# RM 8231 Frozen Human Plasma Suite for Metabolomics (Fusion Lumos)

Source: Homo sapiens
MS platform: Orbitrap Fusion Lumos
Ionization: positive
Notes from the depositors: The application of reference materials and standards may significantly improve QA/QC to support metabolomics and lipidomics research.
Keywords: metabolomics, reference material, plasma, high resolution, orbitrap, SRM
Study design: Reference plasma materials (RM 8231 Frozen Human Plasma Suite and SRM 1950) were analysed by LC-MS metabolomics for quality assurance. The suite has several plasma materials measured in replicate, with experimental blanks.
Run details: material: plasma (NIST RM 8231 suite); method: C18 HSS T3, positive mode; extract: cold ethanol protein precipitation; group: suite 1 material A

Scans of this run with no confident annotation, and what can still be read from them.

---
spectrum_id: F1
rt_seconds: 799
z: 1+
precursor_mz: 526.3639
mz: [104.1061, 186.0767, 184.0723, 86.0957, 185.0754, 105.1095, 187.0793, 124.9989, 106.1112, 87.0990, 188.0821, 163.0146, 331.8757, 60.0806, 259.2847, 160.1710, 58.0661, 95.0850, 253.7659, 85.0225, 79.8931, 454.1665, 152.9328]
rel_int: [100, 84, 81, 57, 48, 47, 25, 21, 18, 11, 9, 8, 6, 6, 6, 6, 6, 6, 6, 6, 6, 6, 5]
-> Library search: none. No confident formula. Low-mass fragments fit 104.1061 C5H14NO+, 95.0850 C7H11+, 86.0957 C5H12N+, 60.0806 C3H10N+.

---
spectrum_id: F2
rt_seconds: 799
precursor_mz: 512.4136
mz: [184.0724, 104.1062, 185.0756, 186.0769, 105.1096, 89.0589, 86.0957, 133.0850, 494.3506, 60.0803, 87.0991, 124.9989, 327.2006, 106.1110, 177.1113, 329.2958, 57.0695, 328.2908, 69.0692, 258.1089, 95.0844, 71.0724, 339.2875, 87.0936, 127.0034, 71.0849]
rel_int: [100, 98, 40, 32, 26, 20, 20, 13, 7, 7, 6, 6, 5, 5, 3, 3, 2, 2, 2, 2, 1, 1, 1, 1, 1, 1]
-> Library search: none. No confident formula. Low-mass fragments fit 133.0850 C6H13O3+, 104.1062 C5H14NO+, 89.0589 C4H9O2+, 86.0957 C5H12N+, 60.0803 C3H10N+.

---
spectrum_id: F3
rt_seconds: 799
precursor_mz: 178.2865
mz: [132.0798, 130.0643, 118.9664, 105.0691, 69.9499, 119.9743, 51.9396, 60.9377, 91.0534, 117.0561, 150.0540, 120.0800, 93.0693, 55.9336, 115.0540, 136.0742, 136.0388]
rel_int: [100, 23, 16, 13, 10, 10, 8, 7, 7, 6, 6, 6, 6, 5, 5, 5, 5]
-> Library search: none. No confident formula.
